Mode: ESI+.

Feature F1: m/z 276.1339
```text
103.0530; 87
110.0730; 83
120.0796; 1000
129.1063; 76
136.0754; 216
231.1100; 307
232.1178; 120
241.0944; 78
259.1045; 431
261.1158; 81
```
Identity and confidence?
C14H18N3O3+; most likely C14H17N3O3 as [M+H]+. No structure assigned. This scan alone may not settle the call. Observed at 72 s.
Assigned peaks: m/z 103.0530 C8H7+; m/z 120.0796 C8H10N+; m/z 136.0754 C8H10NO+

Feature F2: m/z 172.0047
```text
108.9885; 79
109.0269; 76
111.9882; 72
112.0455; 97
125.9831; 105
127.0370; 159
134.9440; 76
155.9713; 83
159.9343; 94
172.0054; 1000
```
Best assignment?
Ion formula probably C6H6NO3S+. This scan alone may not settle the call. Observed at 80 s.

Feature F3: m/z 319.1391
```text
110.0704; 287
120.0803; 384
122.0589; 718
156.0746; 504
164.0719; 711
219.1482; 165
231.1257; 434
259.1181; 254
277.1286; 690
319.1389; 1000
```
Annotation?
C15H19N4O4+; most likely C15H18N4O4 as [M+H]+. No structure assigned. Observed at 75 s.
Structure candidates for C15H18N4O4 [M+H]+, most likely first: 17% CC(=O)c1cccn1CCC(=O)NC(Cc1cnc[nH]1)C(=O)O (in silico); 83% something else
Assigned peaks: m/z 110.0704 C5H8N3+; m/z 120.0803 C8H10N+; m/z 122.0589 C7H8NO+; m/z 219.1482 C13H19N2O+ (C2N2O3 lost); m/z 231.1257 C14H17NO2+•; m/z 259.1181 C13H15N4O2+ (C2H4O2 lost); m/z 277.1286 C13H17N4O3+ (C2H2O lost); m/z 319.1389 C15H19N4O4+ (precursor)

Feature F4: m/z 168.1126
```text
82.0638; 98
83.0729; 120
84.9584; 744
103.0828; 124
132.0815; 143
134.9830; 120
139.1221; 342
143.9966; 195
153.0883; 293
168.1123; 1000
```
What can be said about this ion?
Ion formula probably C8H14N3O+. This scan alone may not settle the call. Much of the strong signal is not assigned to this ion. Observed at 78 s.

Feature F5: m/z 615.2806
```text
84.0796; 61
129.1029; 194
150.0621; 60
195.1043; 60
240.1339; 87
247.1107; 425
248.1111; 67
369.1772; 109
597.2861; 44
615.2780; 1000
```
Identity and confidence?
C26H43N6O9S+; most likely C26H42N6O9S as [M+H]+. No structure assigned. This scan alone may not settle the call. Observed at 87 s.
Assigned peaks: m/z 84.0796 C5H10N+; m/z 129.1029 C6H13N2O+; m/z 195.1043 C8H19O3S+; m/z 240.1339 C11H18N3O3+; m/z 615.2780 C26H43N6O9S+ (precursor)

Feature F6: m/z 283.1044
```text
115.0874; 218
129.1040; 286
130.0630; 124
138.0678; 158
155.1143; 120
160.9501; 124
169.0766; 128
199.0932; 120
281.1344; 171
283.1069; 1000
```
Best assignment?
Ion formula probably C14H16N2NaO3+. This ion alone may not settle the call. Observed at 91 s.

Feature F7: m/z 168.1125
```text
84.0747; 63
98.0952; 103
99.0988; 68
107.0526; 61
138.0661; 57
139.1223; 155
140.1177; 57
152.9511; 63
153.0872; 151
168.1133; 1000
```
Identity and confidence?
Ion formula C8H14N3O+; adduct and structure open. This scan alone may not settle the call. Observed at 77 s.

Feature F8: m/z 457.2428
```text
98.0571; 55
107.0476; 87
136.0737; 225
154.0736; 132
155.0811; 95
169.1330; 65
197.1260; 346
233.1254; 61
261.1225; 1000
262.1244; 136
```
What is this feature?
Tentatively Mabetailiamide, CC(C)C1NC(=O)C2CCCN2C(=O)C(Cc2ccc(O)cc2)NC(=O)C2CCCN2C1=O or a related isomer (C24H32N4O5, [M+H]+). Class: Carboxylic acids and derivatives. Observed at 94 s.
Structure candidates for C24H32N4O5 [M+H]+, most likely first: 58% Mabetailiamide, CC(C)C1NC(=O)C2CCCN2C(=O)C(Cc2ccc(O)cc2)NC(=O)C2CCCN2C1=O; 42% something else
Assigned peaks: m/z 154.0736 C7H10N2O2+•; m/z 155.0811 C7H11N2O2+; m/z 169.1330 C9H17N2O+; m/z 261.1225 C14H17N2O3+

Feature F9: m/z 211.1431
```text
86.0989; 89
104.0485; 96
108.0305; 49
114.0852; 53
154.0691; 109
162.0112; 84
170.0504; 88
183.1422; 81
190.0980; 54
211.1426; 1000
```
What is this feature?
Ion formula C11H19N2O2+; adduct and structure open. This scan alone may not settle the call. Observed at 70 s.

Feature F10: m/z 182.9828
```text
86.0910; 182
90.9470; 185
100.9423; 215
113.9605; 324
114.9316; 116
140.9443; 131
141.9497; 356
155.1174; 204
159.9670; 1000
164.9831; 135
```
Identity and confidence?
Likely inorganic or metal-containing ion. This scan alone may not settle the call. Observed at 81 s.

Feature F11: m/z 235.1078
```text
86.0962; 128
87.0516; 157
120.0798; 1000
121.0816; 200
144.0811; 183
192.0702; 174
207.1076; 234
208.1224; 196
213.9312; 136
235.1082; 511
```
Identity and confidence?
C12H15N2O3+; most likely C12H14N2O3 as [M+H]+. No structure assigned. Observed at 77 s.

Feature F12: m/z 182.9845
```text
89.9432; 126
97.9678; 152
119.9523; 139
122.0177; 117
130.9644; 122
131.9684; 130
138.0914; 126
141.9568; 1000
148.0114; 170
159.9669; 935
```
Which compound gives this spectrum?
Likely inorganic or metal-containing ion. This scan alone may not settle the call. Observed at 69 s.

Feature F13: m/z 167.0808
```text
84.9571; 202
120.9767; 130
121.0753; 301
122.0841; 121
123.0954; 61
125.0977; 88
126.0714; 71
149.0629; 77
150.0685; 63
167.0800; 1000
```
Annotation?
Ion formula probably C8H11N2O2+. Observed at 87 s.

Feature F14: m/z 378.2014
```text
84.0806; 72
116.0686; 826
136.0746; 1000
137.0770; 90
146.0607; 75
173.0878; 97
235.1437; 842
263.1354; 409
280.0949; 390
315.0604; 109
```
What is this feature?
Tentatively Tyr-Val-Pro, CC(C)C(NC(=O)C(N)Cc1ccc(O)cc1)C(=O)N1CCCC1C(=O)O or a related isomer (C19H27N3O5, [M+H]+). Class: Carboxylic acids and derivatives. This scan alone may not settle the call. Observed at 93 s.
Structure candidates for C19H27N3O5 [M+H]+, most likely first: 66% Tyr-Val-Pro, CC(C)C(NC(=O)C(N)Cc1ccc(O)cc1)C(=O)N1CCCC1C(=O)O; 3% Val-Tyr-Pro, CC(C)C(N)C(=O)NC(Cc1ccc(O)cc1)C(=O)N1CCCC1C(=O)O; 31% something else
Assigned peaks: m/z 84.0806 C5H10N+; m/z 136.0746 C8H10NO+; m/z 146.0607 C9H8NO+; m/z 235.1437 C13H19N2O2+

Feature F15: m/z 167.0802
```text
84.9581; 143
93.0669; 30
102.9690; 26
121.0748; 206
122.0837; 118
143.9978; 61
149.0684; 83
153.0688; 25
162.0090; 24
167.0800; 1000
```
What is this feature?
Ion formula probably C8H11N2O2+. This scan alone may not settle the call. Observed at 85 s.

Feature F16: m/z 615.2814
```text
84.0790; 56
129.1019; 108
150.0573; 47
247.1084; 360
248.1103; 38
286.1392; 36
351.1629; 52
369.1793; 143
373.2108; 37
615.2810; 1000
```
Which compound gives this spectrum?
C26H43N6O9S+; most likely C26H42N6O9S as [M+H]+. No structure assigned. Class: Polypeptides. This scan alone may not settle the call. Observed at 93 s.
Assigned peaks: m/z 129.1019 C6H13N2O+; m/z 150.0573 C5H12NO2S+; m/z 247.1084 C13H15N2O3+; m/z 286.1392 C12H20N3O5+; m/z 615.2810 C26H43N6O9S+ (precursor)

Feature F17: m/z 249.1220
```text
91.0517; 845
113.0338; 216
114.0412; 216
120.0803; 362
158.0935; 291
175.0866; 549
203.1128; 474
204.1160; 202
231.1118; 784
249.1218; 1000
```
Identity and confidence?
Ion formula C13H17N2O3+; adduct and structure open. This scan alone may not settle the call. Observed at 87 s.

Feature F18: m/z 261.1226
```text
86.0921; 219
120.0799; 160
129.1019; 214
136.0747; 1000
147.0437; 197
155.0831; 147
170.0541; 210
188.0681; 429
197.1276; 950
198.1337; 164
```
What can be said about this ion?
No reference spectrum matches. No formula scored well. Observed at 81 s.

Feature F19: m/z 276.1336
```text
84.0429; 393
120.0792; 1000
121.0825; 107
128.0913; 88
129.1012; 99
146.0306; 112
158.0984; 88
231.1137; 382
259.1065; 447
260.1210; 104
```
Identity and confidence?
Ion formula probably C14H18N3O3+. Observed at 73 s.
Assigned peaks: m/z 84.0429 C4H6NO+; m/z 120.0792 C8H10N+; m/z 129.1012 C6H13N2O+; m/z 231.1137 C13H15N2O2+ (CH3NO lost); m/z 259.1065 C14H15N2O3+ (NH3 lost)

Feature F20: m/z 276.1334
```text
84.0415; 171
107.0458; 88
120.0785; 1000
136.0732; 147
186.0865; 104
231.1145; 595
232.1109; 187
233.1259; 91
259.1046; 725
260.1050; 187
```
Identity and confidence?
Ion formula C14H18N3O3+; adduct and structure open. This scan alone may not settle the call. Observed at 72 s.

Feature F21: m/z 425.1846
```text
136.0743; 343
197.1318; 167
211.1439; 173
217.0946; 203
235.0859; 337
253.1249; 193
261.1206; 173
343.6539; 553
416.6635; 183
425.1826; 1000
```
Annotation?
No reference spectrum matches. No formula scored well. Observed at 85 s.

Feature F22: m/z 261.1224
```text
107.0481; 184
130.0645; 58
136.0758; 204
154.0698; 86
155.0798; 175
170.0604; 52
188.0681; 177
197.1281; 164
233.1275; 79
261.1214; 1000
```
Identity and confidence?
Likely cyclo(tyrosyl-prolyl), O=C1NC(Cc2ccc(O)cc2)C(=O)N2CCCC12 or a close isomer (C14H16N2O3, [M+H]+). Observed at 83 s.

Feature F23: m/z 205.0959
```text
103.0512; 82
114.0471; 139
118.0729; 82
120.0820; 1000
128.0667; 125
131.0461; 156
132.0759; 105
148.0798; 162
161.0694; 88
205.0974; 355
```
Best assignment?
Ion formula C11H13N2O2+; adduct and structure open. This scan alone may not settle the call. Observed at 83 s.

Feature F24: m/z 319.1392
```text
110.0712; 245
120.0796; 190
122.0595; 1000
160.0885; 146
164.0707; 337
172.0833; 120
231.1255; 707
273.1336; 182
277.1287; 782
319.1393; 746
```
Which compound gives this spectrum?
C15H19N4O4+; most likely C15H18N4O4 as [M+H]+. No structure assigned. Observed at 77 s.
Structure candidates for C15H18N4O4 [M+H]+, most likely first: 17% CC(=O)c1cccn1CCC(=O)NC(Cc1cnc[nH]1)C(=O)O (in silico); 83% something else
Assigned peaks: m/z 110.0712 C5H8N3+; m/z 120.0796 C8H10N+; m/z 122.0595 C7H8NO+; m/z 160.0885 C11H12O+•; m/z 164.0707 C9H10NO2+; m/z 231.1255 C14H17NO2+•; m/z 273.1336 C14H17N4O2+ (CH2O2 lost); m/z 277.1287 C13H17N4O3+ (C2H2O lost); m/z 319.1393 C15H19N4O4+ (precursor)

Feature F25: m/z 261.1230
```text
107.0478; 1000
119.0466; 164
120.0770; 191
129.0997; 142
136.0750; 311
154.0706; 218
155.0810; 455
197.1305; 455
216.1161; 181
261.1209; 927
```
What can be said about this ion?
Tentatively cyclo(tyrosyl-prolyl), O=C1NC(Cc2ccc(O)cc2)C(=O)N2CCCC12 or a related isomer (C14H16N2O3, [M+H]+). Observed at 82 s.
Structure candidates for C14H16N2O3 [M+H]+, most likely first: 57% cyclo(tyrosyl-prolyl), O=C1NC(Cc2ccc(O)cc2)C(=O)N2CCCC12; 43% something else
Assigned peaks: m/z 107.0478 C7H7O+; m/z 136.0750 C8H10NO+; m/z 155.0810 C7H11N2O2+; m/z 261.1209 C14H17N2O3+ (precursor)

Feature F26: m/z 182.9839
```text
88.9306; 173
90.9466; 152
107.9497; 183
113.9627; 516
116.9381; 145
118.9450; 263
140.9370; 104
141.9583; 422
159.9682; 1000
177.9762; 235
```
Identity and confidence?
Likely inorganic or metal-containing ion. Observed at 77 s.

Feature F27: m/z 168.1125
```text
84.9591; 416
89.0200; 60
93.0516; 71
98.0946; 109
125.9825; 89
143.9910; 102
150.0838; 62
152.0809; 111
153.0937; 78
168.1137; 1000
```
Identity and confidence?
Ion formula probably C8H14N3O+. This scan alone may not settle the call. Observed at 75 s.

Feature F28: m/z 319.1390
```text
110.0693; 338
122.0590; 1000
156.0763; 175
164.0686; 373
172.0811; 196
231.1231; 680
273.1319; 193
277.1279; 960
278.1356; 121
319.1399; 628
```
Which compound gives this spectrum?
C15H19N4O4+; most likely C15H18N4O4 as [M+H]+. No structure assigned. Class: Carboxylic acids and derivatives. Observed at 76 s.
Structure candidates for C15H18N4O4 [M+H]+, most likely first: 17% CC(=O)c1cccn1CCC(=O)NC(Cc1cnc[nH]1)C(=O)O (in silico); 83% something else
Assigned peaks: m/z 122.0590 C7H8NO+; m/z 156.0763 C6H10N3O2+; m/z 164.0686 C7H8N4O+•; m/z 231.1231 C12H15N4O+ (C3H4O3 lost); m/z 273.1319 C14H17N4O2+ (CH2O2 lost); m/z 277.1279 C13H17N4O3+ (C2H2O lost); m/z 278.1356 C13H18N4O3+•; m/z 319.1399 C15H19N4O4+ (precursor)

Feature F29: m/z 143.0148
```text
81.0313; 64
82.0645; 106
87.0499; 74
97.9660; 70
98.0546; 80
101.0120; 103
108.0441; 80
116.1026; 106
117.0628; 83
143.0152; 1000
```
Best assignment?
Ion formula probably C6H7O2S+. This scan alone may not settle the call. Observed at 69 s.

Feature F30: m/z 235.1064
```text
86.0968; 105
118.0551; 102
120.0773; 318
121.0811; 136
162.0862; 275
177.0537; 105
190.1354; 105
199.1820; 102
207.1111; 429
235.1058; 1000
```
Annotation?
Ion formula C12H15N2O3+; adduct and structure open. This scan alone may not settle the call. Observed at 78 s.

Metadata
Species named by the depositors: Homo sapiens
Mass spectrometer: maXis
Sample metadata: strain: Propionibacterium acnes HL046PA2; extract: SPE, 100% methanol elution; material: culture supernatant; method: C18 reverse phase, positive ESI, maXis Impact HD; medium: reinforced clostridial medium; setting: anaerobic
Study: HMP cultures full set
Keywords: bacteria, cultures, gut
MassIVE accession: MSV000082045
